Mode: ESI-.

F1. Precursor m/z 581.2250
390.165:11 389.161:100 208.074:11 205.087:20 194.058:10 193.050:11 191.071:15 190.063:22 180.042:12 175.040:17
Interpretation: Tentatively Tortoside B (Manglieside E), COc1cc(C2OCC(Cc3cc(OC)c(OC4OC(CO)C(O)C(O)C4O)c(OC)c3)C2CO)cc(OC)c1O or a related isomer (C28H38O13, [M-H]-). Confidence 0.51. Energy setting: 27.5.
Assigned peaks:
175.040 = C10H7O3-
180.042 = C9H8O4-•
190.063 = C11H10O3-•
191.071 = C11H11O3-
193.050 = C10H9O4-
194.058 = C10H10O4-•
205.087 = C12H13O3-
208.074 = C11H12O4-•
389.161 = C21H25O7-

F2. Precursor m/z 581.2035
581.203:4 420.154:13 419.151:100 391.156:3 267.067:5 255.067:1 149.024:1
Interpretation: Ion C31H33O11-, likely [M-H]- of C31H34O11; structure open. Confidence 0.72. Energy setting: 27.5.
Candidates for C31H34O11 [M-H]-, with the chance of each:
CC(C)=CCc1c2c(c(O)c3c(=O)c(-c4ccc(OC5OC(CO)C(O)C(O)C5O)cc4O)coc13)C=CC(C)(C)O2: 0.14
other: 0.86
Assigned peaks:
267.067 = C16H11O4-
419.151 = C25H23O6-
581.203 = C31H33O11- (precursor)

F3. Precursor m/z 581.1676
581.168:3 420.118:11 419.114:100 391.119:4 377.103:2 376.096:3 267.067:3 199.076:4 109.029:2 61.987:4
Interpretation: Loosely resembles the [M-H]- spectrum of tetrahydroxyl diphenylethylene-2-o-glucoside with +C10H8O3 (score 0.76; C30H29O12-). Neutral losses: C6H10O5 to 419.114. Energy setting: 27.5.

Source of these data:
Source given for the study: Ormosia hosiei
MS platform: Q Exactive
Study: Reference metabolome of Ormosia hosiei, several tissues, redundant spectra removed
